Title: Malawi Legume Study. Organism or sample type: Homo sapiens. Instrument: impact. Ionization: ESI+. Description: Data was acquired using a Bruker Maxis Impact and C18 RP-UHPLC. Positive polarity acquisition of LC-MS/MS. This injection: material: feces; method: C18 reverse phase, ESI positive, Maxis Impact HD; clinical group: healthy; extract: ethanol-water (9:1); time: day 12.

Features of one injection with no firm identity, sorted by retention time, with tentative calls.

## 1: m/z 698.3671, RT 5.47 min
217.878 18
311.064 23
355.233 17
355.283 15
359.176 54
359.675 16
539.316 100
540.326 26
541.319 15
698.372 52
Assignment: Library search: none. No formula scored well.

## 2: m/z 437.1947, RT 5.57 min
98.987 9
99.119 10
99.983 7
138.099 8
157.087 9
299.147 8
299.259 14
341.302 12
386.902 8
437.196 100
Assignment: Tentative composition C24H30NaO6+. A better scan would help confirm this.

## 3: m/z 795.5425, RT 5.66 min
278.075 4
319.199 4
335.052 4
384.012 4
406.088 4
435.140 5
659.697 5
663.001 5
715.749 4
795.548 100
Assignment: Tentative composition C39H80NaO14+. Another ion of the same compound would help confirm this.
